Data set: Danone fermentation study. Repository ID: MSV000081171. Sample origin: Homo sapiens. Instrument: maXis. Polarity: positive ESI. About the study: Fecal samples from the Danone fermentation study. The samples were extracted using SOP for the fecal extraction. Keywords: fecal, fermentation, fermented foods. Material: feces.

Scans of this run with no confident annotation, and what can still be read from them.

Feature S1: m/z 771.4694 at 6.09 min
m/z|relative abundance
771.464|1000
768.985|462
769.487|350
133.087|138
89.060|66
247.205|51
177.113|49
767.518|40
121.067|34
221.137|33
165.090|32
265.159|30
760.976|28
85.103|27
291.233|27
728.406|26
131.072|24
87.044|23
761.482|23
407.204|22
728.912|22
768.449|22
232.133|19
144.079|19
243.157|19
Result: Fragments with one fitting formula: 133.087 C6H13O3+, 89.060 C4H9O2+, 87.044 C4H7O2+.

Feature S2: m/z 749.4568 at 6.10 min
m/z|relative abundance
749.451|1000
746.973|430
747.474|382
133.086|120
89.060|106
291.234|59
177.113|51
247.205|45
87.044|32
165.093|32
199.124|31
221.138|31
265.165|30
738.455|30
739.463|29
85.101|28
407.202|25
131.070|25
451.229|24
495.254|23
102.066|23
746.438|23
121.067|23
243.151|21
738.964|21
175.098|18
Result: Fragments with one fitting formula: 133.086 C6H13O3+, 102.066 C3H8N3O+, 89.060 C4H9O2+, 87.044 C4H7O2+, 85.101 C6H13+.

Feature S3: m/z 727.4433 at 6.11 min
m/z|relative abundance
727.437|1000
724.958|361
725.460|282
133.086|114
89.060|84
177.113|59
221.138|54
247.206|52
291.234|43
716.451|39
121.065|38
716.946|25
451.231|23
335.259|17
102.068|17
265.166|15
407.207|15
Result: Fragments with one fitting formula: 133.086 C6H13O3+, 121.065 C8H9O+, 89.060 C4H9O2+.

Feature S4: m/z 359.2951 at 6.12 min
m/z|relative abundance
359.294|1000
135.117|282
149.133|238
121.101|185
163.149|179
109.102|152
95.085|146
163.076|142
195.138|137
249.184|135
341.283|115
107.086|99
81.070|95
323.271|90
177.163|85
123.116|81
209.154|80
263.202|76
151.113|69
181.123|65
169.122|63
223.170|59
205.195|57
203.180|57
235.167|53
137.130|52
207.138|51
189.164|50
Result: [M+H-H2O]+ of C24H40O3; best candidate, uncertain: Lithocholic acid, CC(CCC(=O)O)C1CCC2C3CCC4CC(O)CCC4(C)C3CCC12C. Likely class: Steroids and steroid derivatives.
Peak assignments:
- 81.070 = C6H9+
- 95.085 = C7H11+
- 107.086 = C8H11+
- 109.102 = C8H13+
- 121.101 = C9H13+
- 123.116 = C9H15+
- 135.117 = C10H15+
- 149.133 = C11H17+
- 163.076 = C10H11O2+
- 169.122 = C10H17O2+
- 181.123 = C11H17O2+
- 189.164 = C14H21+
- 195.138 = C12H19O2+
- 203.180 = C15H23+
- 205.195 = C15H25+
- 207.138 = C13H19O2+
- 209.154 = C13H21O2+
- 223.170 = C14H23O2+
- 249.184 = C16H25O2+
- 263.202 = C17H27O2+
- 359.294 = C24H39O2+ precursor
Structure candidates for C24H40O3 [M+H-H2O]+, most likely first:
- Lithocholic acid, CC(CCC(=O)O)C1CCC2C3CCC4CC(O)CCC4(C)C3CCC12C (0.52)
- CC(CCC(=O)O)C1CCC2C3CCC4(O)CCCCC4(C)C3CCC12C (0.04)
- CC(CCC(=O)O)C1CCC2C3CCC4CCCC(O)C4(C)C3CCC12C (0.04)
- something else (0.40)

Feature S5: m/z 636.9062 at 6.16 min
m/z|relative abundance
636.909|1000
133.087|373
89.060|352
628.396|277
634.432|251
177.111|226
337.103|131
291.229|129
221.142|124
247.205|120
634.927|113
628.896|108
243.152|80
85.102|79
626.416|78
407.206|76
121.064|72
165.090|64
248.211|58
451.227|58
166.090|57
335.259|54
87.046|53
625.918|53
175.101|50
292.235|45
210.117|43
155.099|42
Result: Fragments with one fitting formula: 133.087 C6H13O3+, 89.060 C4H9O2+.

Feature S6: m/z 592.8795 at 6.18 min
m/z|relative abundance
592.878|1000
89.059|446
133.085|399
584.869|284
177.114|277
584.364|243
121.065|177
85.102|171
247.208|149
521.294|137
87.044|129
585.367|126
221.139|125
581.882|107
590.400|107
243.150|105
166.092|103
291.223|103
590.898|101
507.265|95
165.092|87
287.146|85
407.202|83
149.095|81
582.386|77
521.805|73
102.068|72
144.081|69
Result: Fragments with one fitting formula: 144.081 C10H10N+, 121.065 C8H9O+, 89.059 C4H9O2+, 87.044 C4H7O2+, 85.102 C6H13+.

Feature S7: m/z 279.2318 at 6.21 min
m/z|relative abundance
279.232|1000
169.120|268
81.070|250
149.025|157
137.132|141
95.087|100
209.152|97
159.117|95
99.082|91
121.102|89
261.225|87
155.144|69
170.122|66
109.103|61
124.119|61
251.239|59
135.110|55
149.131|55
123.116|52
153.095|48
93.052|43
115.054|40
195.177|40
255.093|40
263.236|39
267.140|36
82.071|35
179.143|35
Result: Composition C18H31O2+; not identified further.

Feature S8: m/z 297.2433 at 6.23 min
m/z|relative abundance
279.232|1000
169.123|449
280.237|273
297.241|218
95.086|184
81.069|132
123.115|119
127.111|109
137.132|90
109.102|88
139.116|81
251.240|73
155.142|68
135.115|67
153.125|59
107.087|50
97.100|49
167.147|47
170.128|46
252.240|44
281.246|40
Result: C18H33O3+; most likely C18H32O3 as [M+H]+. No structure assigned. A better scan would help confirm this.
Peak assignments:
- 95.086 = C7H11+
- 109.102 = C8H13+
- 127.111 = C8H15O+
- 169.123 = C10H17O2+
- 279.232 = C18H31O2+
- 297.241 = C18H33O3+ precursor

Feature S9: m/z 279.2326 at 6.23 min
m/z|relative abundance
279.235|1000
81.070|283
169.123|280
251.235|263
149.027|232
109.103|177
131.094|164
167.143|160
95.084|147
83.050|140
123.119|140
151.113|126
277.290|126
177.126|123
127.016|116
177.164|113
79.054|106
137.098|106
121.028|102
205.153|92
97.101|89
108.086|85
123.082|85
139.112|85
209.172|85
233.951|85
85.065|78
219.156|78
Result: Fragments with one fitting formula: 169.123 C10H17O2+, 139.112 C9H15O+, 97.101 C7H13+, 85.065 C5H9O+, 81.070 C6H9+.

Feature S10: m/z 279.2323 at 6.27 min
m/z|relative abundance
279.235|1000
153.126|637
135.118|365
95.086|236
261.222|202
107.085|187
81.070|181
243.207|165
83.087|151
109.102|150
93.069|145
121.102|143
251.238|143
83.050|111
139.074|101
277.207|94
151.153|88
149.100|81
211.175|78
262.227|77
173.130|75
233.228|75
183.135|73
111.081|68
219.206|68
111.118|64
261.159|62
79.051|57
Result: Precursor loses H2O to 261.222, CO to 251.238, CH2O2 to 233.228. Fragments with one fitting formula: 121.102 C9H13+, 111.081 C7H11O+, 107.085 C8H11+, 95.086 C7H11+, 83.050 C5H7O+, 81.070 C6H9+.

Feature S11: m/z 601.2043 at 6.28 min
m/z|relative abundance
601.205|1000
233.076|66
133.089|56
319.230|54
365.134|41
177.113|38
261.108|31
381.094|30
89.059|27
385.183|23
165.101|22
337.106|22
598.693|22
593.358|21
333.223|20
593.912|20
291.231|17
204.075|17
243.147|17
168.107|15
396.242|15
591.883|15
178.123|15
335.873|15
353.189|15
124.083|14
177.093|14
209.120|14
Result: Ion formula probably C32H34NaO10+. A better scan would help confirm this.

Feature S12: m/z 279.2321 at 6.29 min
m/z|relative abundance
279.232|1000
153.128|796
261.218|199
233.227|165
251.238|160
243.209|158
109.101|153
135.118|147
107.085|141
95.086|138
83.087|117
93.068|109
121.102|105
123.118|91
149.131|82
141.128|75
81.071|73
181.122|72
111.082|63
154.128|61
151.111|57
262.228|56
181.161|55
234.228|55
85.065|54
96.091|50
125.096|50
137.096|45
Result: Tentatively the lipid FA 18:2;O (C18H32O3, [M+H-H2O]+).
Peak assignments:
- 81.071 = C6H9+
- 85.065 = C5H9O+
- 95.086 = C7H11+
- 107.085 = C8H11+
- 109.101 = C8H13+
- 111.082 = C7H11O+
- 121.102 = C9H13+
- 123.118 = C9H15+
- 125.096 = C8H13O+
- 135.118 = C10H15+
- 137.096 = C9H13O+
- 141.128 = C9H17O+
- 153.128 = C10H17O+
- 181.122 = C11H17O2+
- 233.227 = C17H29+
- 251.238 = C17H31O+
- 279.232 = C18H31O2+ precursor

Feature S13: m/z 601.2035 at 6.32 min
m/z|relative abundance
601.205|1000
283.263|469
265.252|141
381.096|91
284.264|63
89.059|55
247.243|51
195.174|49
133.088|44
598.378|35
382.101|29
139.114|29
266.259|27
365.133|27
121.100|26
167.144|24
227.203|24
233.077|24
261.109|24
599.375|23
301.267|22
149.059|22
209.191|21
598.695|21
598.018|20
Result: Ion formula probably C32H34NaO10+. A better scan would help confirm this.

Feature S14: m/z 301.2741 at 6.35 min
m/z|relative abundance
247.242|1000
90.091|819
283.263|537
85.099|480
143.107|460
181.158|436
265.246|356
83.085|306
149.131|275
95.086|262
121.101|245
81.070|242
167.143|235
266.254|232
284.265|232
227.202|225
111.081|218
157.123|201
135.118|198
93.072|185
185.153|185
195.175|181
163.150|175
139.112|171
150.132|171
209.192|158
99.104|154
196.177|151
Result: Tentatively the lipid FA 18:0;O (C18H36O3, [M+H]+).

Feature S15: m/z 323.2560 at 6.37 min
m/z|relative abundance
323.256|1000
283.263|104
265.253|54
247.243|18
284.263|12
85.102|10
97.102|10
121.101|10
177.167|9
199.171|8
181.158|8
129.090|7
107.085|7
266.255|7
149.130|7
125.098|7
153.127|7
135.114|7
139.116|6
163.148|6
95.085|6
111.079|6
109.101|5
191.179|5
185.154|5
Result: Ion formula probably C18H36NaO3+.
Peak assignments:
- 85.102 = C6H13+
- 95.085 = C7H11+
- 97.102 = C7H13+
- 109.101 = C8H13+
- 111.079 = C5H12NaO+
- 121.101 = C9H13+
- 129.090 = C7H13O2+
- 153.127 = C10H17O+
- 163.148 = C12H19+
- 185.154 = C11H21O2+
- 247.243 = C18H31+
- 265.253 = C18H33O+
- 283.263 = C18H35O2+
- 323.256 = C18H36NaO3+ precursor

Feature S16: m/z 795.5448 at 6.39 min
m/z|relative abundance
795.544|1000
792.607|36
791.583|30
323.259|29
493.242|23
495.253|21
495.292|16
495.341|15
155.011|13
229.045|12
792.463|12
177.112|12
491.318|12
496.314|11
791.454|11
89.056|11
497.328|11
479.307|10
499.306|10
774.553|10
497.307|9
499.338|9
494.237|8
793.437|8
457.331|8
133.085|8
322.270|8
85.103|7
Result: Composition C39H80NaO14+; not identified further. This ion alone may not settle the call.

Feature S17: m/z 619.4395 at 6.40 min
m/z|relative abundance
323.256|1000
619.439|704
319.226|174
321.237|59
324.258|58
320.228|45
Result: Ion formula probably C31H64NaO10+. This ion alone may not settle the call.
Peak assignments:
- 323.256 = C18H36NaO3+
- 619.439 = C31H64NaO10+ precursor

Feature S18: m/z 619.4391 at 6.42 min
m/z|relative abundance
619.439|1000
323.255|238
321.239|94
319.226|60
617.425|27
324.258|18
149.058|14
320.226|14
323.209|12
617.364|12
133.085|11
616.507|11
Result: Ion formula probably C31H64NaO10+. This ion alone may not settle the call.
Peak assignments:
- 323.255 = C18H36NaO3+
- 619.439 = C31H64NaO10+ precursor

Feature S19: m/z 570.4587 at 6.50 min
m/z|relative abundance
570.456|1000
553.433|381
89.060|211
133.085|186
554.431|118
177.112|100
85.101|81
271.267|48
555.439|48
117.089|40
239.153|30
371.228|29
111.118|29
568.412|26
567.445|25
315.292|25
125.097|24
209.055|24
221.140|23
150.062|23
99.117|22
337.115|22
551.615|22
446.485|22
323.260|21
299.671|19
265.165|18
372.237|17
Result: Precursor loses NH3 to 553.433. Fragments with one fitting formula: 99.117 C7H15+, 89.060 C4H9O2+, 85.101 C6H13+.
